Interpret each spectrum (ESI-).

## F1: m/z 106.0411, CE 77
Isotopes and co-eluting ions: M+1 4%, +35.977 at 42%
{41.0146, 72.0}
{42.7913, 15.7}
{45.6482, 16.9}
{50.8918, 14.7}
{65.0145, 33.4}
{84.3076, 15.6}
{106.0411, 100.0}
Likely formula C5H5N3 ([M-H]-, ion C5H4N3-). Estimated probability 0.89. RT = 15.0 min.
Peak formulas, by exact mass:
- 65.0145: C3HN2-
- 106.0411: C5H4N3- (precursor)
Possible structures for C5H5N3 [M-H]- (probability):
- 5-ethynyl-1H-imidazol-2-amine, C#Cc1cnc(N)[nH]1 (0.10)
- CC(CC#N)=NC#N (in silico) (0.04)
- other (0.86)

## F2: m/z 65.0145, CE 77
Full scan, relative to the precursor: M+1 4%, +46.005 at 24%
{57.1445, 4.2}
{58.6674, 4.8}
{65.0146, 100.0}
Composition C3HN2-; not identified further. This scan alone may not settle the call. RT = 15.0 min

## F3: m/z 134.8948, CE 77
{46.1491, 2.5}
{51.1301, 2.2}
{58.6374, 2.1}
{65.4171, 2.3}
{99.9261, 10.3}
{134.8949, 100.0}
Likely inorganic or metal-containing ion. This scan alone may not settle the call. Estimated probability 0.78. RT = 15.1 min

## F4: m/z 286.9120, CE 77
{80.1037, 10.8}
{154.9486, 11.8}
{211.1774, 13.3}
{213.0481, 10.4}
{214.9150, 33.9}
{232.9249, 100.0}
Likely inorganic or metal-containing ion. This scan alone may not settle the call. Estimated probability 0.78. RT = 15.1 min

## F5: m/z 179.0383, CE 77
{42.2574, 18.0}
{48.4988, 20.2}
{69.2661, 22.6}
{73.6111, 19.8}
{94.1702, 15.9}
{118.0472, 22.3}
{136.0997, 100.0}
Ion formula probably C6H11O4S-. Another ion of the same compound would help confirm this. Some main peaks are unassigned, so the spectrum may be mixed. The spectrum may be mixed. RT = 15.1 min

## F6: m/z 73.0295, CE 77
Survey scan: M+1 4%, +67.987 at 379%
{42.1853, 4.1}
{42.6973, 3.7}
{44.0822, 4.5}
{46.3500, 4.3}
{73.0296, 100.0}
Composition C3H5O2-; not identified further. This scan alone may not settle the call. RT = 15.1 min

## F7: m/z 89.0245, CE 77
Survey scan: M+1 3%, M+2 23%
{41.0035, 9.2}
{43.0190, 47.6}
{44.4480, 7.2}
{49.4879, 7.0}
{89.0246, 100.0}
Composition C3H5O3-; not identified further. Estimated probability 1.00. RT = 15.1 min.
Peak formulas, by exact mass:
- 41.0035: C2HO-
- 43.0190: C2H3O-
- 89.0246: C3H5O3- (precursor)

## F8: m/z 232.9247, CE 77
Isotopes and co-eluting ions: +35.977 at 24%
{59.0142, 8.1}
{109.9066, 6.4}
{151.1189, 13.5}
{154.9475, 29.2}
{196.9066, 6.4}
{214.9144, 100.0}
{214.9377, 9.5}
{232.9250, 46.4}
Likely inorganic or metal-containing ion. Estimated probability 0.80. RT = 15.1 min

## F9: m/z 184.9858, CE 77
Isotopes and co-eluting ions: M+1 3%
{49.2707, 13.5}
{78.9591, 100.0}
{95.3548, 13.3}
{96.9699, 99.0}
[M-H]- of C3H7O7P; best candidate, uncertain: 3-phosphoglyceric acid, O=C(O)C(O)COP(=O)(O)O. Estimated probability 0.59. RT = 15.1 min.
Peak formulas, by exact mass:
- 78.9591: O3P-
- 96.9699: H2O4P-
Possible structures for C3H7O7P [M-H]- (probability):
- 3-phosphoglyceric acid, O=C(O)C(O)COP(=O)(O)O (0.59)
- 2-phosphoglyceric acid, O=C(O)C(CO)OP(=O)(O)O (0.22)
- phosphono 2,3-dihydroxypropanoate, O=C(OP(=O)(O)O)C(O)CO (0.03)
- other (0.16)

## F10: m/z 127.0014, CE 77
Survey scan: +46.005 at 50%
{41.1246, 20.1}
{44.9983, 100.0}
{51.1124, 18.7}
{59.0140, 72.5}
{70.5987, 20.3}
Probably not a sample metabolite as such: salt cluster ion, C3H4O4Na-. Estimated probability 0.97. RT = 15.1 min

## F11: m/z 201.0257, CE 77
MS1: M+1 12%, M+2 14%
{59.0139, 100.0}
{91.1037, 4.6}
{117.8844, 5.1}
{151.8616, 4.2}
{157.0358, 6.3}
Ranked ion formulas (unconfirmed): C5H13O4S2- (53% of fragment height). RT = 15.1 min

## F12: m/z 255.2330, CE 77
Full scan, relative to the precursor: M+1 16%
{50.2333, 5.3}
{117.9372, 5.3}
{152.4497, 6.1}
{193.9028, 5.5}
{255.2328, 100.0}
Ion formula probably C16H31O2-. This scan alone may not settle the call. RT = 15.1 min

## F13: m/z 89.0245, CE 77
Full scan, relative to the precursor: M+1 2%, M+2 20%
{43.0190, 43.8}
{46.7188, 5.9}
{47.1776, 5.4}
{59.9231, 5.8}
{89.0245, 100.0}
Composition C3H5O3-; not identified further. This scan alone may not settle the call. Estimated probability 0.98. RT = 15.1 min.
Peak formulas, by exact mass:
- 43.0190: C2H3O-
- 89.0245: C3H5O3- (precursor)

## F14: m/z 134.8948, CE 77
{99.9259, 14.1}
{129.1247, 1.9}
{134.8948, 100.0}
Likely inorganic or metal-containing ion. This scan alone may not settle the call. Estimated probability 0.78. RT = 15.1 min

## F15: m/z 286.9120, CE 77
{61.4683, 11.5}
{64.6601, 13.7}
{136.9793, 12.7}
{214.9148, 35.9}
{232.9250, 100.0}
Likely inorganic or metal-containing ion. This scan alone may not settle the call. Estimated probability 0.78. RT = 15.1 min

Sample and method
Species: Escherichia coli
MS platform: Thermo Orbitrap Exploris 240
Preparation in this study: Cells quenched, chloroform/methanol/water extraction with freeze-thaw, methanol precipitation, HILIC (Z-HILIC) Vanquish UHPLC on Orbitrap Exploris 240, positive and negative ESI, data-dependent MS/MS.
Treatment: untreated growth control
Material: bacterial cell pellet
Time: 4 h
Strain: clinical isolate
Project: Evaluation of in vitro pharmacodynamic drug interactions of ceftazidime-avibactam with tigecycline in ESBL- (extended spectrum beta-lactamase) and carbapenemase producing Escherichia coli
